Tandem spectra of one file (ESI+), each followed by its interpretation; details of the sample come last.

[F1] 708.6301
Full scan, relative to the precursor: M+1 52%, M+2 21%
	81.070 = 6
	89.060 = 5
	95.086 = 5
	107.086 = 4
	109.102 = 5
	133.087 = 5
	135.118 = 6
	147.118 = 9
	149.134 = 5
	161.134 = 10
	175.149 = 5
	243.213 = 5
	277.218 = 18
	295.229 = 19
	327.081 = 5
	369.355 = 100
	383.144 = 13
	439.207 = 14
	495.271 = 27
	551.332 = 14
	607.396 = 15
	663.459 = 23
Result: Ion C47H82NO3+, likely [M+NH4]+ of C47H78O3; structure open. Some main peaks are unassigned, so the spectrum may be mixed. Eluted at 639 s. CE 35.

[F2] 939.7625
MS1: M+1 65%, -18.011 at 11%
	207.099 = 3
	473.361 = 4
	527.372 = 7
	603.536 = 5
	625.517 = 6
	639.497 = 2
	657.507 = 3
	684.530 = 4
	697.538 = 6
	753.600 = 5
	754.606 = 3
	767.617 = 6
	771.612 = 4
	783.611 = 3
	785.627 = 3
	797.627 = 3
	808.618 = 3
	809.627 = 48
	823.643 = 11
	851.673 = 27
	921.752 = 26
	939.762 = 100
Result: Ion C57H104NaO8+, likely [M+Na]+ of C57H104O8; structure open. This scan alone may not settle the call. Eluted at 648 s. CE 35.
Peak formulas, by exact mass: 207.099 C10H16NaO3+; 527.372 C31H52NaO5+; 603.536 C39H71O4+; 639.497 C39H68NaO5+; 697.538 C42H74NaO6+; 753.600 C46H82NaO6+ (loss of C11H22O2); 767.617 C47H84NaO6+ (loss of C10H20O2); 783.611 C47H84NaO7+ (loss of C10H20O); 797.627 C48H86NaO7+ (loss of C9H18O); 809.627 C49H86NaO7+ (loss of C8H18O); 823.643 C50H88NaO7+ (loss of C7H16O); 851.673 C52H92NaO7+ (loss of C5H12O); 921.752 C57H102NaO7+ (loss of H2O); 939.762 C57H104NaO8+ precursor

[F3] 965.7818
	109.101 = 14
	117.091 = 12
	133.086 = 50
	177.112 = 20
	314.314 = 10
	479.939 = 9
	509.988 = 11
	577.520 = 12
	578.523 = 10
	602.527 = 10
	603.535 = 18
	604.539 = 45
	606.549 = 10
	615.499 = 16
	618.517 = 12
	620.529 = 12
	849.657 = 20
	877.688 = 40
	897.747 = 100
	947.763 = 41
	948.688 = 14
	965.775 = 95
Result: Tentative composition C59H106NaO8+. Eluted at 641 s. CE 35.
Peak formulas, by exact mass: 109.101 C8H13+; 117.091 C6H13O2+; 577.520 C37H69O4+; 615.499 C39H67O5+; 849.657 C52H90NaO7+ (loss of C7H16O); 877.688 C54H94NaO7+ (loss of C5H12O); 897.747 C55H102NaO7+ (loss of C4H4O); 947.763 C59H104NaO7+ (loss of H2O); 965.775 C59H106NaO8+ precursor

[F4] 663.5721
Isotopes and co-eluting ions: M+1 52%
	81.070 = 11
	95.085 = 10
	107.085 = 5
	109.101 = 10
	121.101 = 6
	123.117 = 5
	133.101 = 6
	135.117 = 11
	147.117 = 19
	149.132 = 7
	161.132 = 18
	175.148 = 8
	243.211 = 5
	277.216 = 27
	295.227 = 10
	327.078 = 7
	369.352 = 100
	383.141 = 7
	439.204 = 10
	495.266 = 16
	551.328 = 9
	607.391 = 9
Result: Ion C45H75O3+, likely [M+H]+ of C45H74O3; structure open. Class: Steroids and steroid derivatives. Eluted at 639 s. CE 35.
Peak formulas, by exact mass: 81.070 C6H9+; 95.085 C7H11+; 107.085 C8H11+; 109.101 C8H13+; 123.117 C9H15+; 135.117 C10H15+; 147.117 C11H15+; 149.132 C11H17+; 161.132 C12H17+; 175.148 C13H19+; 243.211 C18H27+; 277.216 C18H29O2+; 295.227 C18H31O3+; 369.352 C27H45+
Candidates for C45H74O3 [M+H]+, with the chance of each: 10% CCCCCCCc1ccc(CCCCCCC(=O)OC2CCC3(C)C(=CCC4C3CCC3(C)C(C(C)CCCC(C)C)CCC43)C2)o1; 5% CCCCCc1ccc(CCCCCCCCC(=O)OC2CCC3(C)C(=CCC4C3CCC3(C)C(C(C)CCCC(C)C)CCC43)C2)o1; 4% CCCCCc1oc(CCCCCCC(=O)OC2CCC3(C)C(=CCC4C3CCC3(C)C(C(C)CCCC(C)C)CCC43)C2)c(C)c1C; 81% something else

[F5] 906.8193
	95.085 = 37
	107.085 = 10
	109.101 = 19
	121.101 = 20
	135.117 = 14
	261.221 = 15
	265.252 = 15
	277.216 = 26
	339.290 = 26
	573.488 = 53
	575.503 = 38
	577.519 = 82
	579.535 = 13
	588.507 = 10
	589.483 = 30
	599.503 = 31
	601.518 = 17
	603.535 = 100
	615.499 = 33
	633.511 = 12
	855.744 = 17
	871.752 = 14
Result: Small ions: 135.117 C10H15+, 109.101 C8H13+, 107.085 C8H11+, 95.085 C7H11+. No formula scored well. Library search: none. Eluted at 643 s. CE 35.

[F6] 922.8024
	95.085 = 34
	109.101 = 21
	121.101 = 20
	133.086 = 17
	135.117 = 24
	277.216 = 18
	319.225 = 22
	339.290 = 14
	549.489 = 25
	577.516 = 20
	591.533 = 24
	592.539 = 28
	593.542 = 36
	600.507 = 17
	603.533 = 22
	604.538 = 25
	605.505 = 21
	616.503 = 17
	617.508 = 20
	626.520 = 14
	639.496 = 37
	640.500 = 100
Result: Small ions: 135.117 C10H15+, 109.101 C8H13+, 95.085 C7H11+. No formula scored well. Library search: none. The spectrum may be mixed. Eluted at 638 s. CE 35.

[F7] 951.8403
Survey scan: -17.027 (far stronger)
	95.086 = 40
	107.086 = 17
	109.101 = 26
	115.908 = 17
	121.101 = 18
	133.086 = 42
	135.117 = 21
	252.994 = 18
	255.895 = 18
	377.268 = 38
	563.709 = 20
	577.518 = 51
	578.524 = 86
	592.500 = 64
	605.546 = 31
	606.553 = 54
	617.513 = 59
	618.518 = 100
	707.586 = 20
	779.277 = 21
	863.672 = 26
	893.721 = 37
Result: Small ions: 135.117 C10H15+, 109.101 C8H13+, 107.086 C8H11+, 95.086 C7H11+. No formula scored well. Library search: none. Eluted at 647 s. CE 35.

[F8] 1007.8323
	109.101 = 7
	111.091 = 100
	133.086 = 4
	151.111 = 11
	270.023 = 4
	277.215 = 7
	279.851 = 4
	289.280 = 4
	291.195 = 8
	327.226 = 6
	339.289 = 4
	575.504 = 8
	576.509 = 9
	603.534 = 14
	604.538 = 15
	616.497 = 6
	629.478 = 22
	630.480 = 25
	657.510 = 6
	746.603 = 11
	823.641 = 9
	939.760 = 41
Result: Small ions: 111.091 C6H11N2+, 109.101 C8H13+. No formula scored well. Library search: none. Eluted at 638 s. CE 35.

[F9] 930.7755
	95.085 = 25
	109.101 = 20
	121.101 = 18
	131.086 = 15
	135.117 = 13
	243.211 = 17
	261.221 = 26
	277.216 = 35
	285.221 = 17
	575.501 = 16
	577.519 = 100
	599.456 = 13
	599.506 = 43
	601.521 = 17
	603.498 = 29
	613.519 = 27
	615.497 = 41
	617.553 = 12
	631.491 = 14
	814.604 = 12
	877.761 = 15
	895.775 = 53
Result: Tentative composition C55H105NNaO8+. This ion alone may not settle the call. The spectrum may be mixed. Eluted at 645 s. CE 35.
Peak formulas, by exact mass: 95.085 C7H11+; 109.101 C8H13+; 131.086 C10H11+; 135.117 C10H15+; 243.211 C18H27+; 261.221 C18H29O+; 277.216 C18H29O2+; 285.221 C20H29O+; 601.521 C39H69O4+; 613.519 C38H70NaO4+; 615.497 C37H68NaO5+; 631.491 C37H68NaO6+

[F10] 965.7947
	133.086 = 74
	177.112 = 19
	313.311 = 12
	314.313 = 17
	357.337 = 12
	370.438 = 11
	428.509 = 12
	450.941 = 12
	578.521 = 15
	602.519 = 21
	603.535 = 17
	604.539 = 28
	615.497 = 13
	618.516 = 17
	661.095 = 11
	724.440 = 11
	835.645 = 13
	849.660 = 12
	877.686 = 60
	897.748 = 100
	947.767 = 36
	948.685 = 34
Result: No formula scored well. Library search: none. Eluted at 642 s. CE 35.

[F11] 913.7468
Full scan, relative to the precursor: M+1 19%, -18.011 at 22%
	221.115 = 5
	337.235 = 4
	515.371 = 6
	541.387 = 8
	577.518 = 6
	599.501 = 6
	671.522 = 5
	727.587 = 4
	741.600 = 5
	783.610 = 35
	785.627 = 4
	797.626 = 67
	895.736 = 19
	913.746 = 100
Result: Tentative composition C55H102NaO8+. Eluted at 642 s. CE 35.
Peak formulas, by exact mass: 221.115 C11H18NaO3+; 515.371 C30H52NaO5+; 541.387 C32H54NaO5+; 671.522 C40H72NaO6+; 727.587 C44H80NaO6+ (loss of C11H22O2); 741.600 C45H82NaO6+ (loss of C10H20O2); 783.610 C47H84NaO7+ (loss of C8H18O); 785.627 C47H86NaO7+ (loss of C8H16O); 797.626 C48H86NaO7+ (loss of C7H16O); 895.736 C55H100NaO7+ (loss of H2O); 913.746 C55H102NaO8+ precursor

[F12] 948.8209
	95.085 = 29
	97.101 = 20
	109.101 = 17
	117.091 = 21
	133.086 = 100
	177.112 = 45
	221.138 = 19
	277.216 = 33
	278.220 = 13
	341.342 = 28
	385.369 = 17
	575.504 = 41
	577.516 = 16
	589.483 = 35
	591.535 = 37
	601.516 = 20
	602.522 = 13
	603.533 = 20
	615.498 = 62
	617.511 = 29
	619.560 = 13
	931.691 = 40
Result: Small ions: 117.091 C6H13O2+, 109.101 C8H13+, 97.101 C7H13+, 95.085 C7H11+. No formula scored well. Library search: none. The spectrum may be mixed. Eluted at 641 s. CE 35.

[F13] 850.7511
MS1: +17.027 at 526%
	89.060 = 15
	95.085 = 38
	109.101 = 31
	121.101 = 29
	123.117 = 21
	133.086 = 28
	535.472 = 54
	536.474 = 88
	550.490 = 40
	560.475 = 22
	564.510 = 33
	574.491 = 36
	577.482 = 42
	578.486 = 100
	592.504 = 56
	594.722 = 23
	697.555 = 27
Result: Tentative composition C52H100NO7+. Class: Glycerolipids. Eluted at 647 s. CE 35.
Peak formulas, by exact mass: 95.085 C7H11+; 109.101 C8H13+; 123.117 C9H15+; 535.472 C34H63O4+; 577.482 C36H65O5+; 592.504 C37H68O5+•

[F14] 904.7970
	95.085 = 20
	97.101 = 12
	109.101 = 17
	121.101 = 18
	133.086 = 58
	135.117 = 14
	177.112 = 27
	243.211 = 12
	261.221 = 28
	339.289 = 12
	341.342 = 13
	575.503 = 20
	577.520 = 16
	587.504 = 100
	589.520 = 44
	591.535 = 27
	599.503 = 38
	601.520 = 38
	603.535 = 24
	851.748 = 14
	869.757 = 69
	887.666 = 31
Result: Tentative composition C56H106NO7+. The spectrum may be mixed. Eluted at 639 s. CE 35.
Peak formulas, by exact mass: 95.085 C7H11+; 97.101 C7H13+; 109.101 C8H13+; 135.117 C10H15+; 243.211 C18H27+; 261.221 C18H29O+; 339.289 C21H39O3+; 341.342 C22H45O2+; 575.503 C37H67O4+; 577.520 C37H69O4+; 587.504 C38H67O4+; 589.520 C38H69O4+; 591.535 C38H71O4+; 601.520 C39H69O4+; 603.535 C39H71O4+; 851.748 C56H99O5+ (loss of 2 H2O + NH3); 869.757 C56H101O6+ (loss of H2O + NH3)

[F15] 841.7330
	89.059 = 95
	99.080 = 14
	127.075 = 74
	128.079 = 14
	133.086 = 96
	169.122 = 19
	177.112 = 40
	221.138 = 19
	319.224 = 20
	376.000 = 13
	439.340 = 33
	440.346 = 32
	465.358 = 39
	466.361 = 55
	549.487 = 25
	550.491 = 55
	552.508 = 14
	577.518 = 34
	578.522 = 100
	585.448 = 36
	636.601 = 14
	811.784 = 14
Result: Small ions: 169.122 C10H17O2+, 89.059 C4H9O2+. Often a marker: 89.059 (polyethylene glycol unit); isomers are possible. No formula scored well. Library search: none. The spectrum may be mixed. Eluted at 640 s. CE 35.

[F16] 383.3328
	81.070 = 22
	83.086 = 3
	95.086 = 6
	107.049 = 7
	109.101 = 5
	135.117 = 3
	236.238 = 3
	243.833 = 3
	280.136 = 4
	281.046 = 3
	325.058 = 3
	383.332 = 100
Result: Ion C27H43O+, likely [M+H]+ of C27H42O; structure open. Eluted at 647 s. CE 35.
Peak formulas, by exact mass: 81.070 C6H9+; 83.086 C6H11+; 95.086 C7H11+; 107.049 C7H7O+; 109.101 C8H13+; 135.117 C10H15+; 383.332 C27H43O+ precursor
Candidates for C27H42O [M+H]+, with the chance of each: 10% 3,5-cholestadien-7-one, CC(C)CCCC(C)C1CCC2C3C(=O)C=C4C=CCCC4(C)C3CCC12C; 10% CC(C)CCCC(C)C1CCC2C3=CC=C4CC(=O)CCC4(C)C3CCC21C; 10% CC(C)CCCC(C)C1CCC2C3=CC(=O)C45CC4CCC5(C)C3CCC21C; 6% CC(C)CCCC(C)C1CCC2C3C(C=O)=C4C=CCCC4(C)C3CCC12C; 6% CC(C)CCCC(C)C1CCC2C3=CC(=O)C4CC=CCC4(C)C3CCC21C; 58% something else

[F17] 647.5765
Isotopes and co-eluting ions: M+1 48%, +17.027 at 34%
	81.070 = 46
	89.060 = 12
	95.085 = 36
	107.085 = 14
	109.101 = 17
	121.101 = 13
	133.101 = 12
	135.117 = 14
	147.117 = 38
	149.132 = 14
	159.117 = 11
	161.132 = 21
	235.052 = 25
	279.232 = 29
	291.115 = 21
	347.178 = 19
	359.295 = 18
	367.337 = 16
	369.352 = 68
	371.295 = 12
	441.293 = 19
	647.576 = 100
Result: A weak lead: CE 18:3, C45H74O2, [M+H]+. Eluted at 633 s. CE 35.
Peak formulas, by exact mass: 81.070 C6H9+; 95.085 C7H11+; 107.085 C8H11+; 109.101 C8H13+; 135.117 C10H15+; 147.117 C11H15+; 149.132 C11H17+; 159.117 C12H15+; 161.132 C12H17+; 279.232 C18H31O2+; 359.295 C24H39O2+; 367.337 C27H43+; 369.352 C27H45+; 371.295 C25H39O2+; 647.576 C45H75O2+ precursor

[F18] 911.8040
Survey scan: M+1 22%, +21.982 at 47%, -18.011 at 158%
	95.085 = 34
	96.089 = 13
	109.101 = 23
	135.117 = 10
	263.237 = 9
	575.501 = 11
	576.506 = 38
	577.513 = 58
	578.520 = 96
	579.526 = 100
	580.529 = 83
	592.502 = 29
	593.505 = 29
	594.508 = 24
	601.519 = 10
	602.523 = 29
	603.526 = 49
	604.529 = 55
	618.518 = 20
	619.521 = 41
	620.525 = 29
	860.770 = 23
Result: Small ions: 135.117 C10H15+, 109.101 C8H13+, 95.085 C7H11+. No formula scored well. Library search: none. Eluted at 642 s. CE 35.

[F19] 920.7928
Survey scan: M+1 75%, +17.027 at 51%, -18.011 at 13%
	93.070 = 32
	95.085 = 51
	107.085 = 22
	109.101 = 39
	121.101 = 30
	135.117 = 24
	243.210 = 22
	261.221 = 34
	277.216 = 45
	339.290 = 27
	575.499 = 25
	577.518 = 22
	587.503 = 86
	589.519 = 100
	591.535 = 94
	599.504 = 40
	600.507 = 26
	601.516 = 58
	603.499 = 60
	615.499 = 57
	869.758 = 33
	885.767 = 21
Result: Ion C56H106NO8+, likely [M+NH4]+ of C56H102O8; structure open. Eluted at 634 s. CE 35.
Peak formulas, by exact mass: 93.070 C7H9+; 95.085 C7H11+; 107.085 C8H11+; 109.101 C8H13+; 135.117 C10H15+; 243.210 C18H27+; 261.221 C18H29O+; 277.216 C18H29O2+; 339.290 C21H39O3+; 577.518 C37H69O4+; 587.503 C38H67O4+; 589.519 C38H69O4+; 591.535 C38H71O4+; 600.507 C39H68O4+•; 601.516 C39H69O4+; 603.499 C38H67O5+

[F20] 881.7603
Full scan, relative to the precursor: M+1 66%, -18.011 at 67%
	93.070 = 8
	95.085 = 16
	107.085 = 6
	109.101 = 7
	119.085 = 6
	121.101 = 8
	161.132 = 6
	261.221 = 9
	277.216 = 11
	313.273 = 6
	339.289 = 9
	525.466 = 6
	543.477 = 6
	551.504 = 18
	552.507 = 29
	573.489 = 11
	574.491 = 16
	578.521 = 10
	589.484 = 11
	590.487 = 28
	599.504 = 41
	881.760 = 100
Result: Tentative composition C57H101O6+. Eluted at 634 s. CE 35.
Peak formulas, by exact mass: 93.070 C7H9+; 95.085 C7H11+; 107.085 C8H11+; 109.101 C8H13+; 119.085 C9H11+; 161.132 C12H17+; 261.221 C18H29O+; 277.216 C18H29O2+; 313.273 C19H37O3+; 339.289 C21H39O3+; 525.466 C36H61O2+; 543.477 C36H63O3+; 551.504 C35H67O4+; 573.489 C37H65O4+; 589.484 C37H65O5+; 590.487 C37H66O5+•; 599.504 C39H67O4+; 881.760 C57H101O6+ precursor

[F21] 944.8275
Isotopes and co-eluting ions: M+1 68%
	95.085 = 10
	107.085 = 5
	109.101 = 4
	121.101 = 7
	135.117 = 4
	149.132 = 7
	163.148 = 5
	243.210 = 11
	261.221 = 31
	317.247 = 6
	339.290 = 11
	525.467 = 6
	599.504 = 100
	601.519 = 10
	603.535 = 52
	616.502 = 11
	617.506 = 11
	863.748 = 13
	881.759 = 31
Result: Ion C59H110NO7+, likely [M+NH4]+ of C59H106O7; structure open. Class: Glycerolipids. Eluted at 637 s. CE 35.
Peak formulas, by exact mass: 95.085 C7H11+; 107.085 C8H11+; 109.101 C8H13+; 135.117 C10H15+; 149.132 C11H17+; 163.148 C12H19+; 243.210 C18H27+; 261.221 C18H29O+; 317.247 C21H33O2+; 339.290 C21H39O3+; 525.467 C36H61O2+; 599.504 C39H67O4+; 601.519 C39H69O4+; 603.535 C39H71O4+; 863.748 C57H99O5+ (loss of C2H11NO2); 881.759 C57H101O6+ (loss of C2H9NO)

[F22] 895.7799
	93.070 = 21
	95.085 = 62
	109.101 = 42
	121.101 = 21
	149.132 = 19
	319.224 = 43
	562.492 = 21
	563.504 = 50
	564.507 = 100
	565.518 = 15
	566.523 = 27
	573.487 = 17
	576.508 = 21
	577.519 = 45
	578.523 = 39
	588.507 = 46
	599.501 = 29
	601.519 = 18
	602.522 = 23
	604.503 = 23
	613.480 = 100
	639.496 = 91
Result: Small ions: 149.132 C11H17+, 109.101 C8H13+, 95.085 C7H11+, 93.070 C7H9+. No formula scored well. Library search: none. The spectrum may be mixed. Eluted at 634 s. CE 35.

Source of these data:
Species: Homo sapiens
Instrument: Obitrap ID-X Tribrid
This injection: method: reversed-phase C18, positive ESI, lipidomics; material: tibial bone; time: 2-10 days (fresh, pre-placement); clinical group: deceased body donor; decomposition stage: Fresh
Dataset: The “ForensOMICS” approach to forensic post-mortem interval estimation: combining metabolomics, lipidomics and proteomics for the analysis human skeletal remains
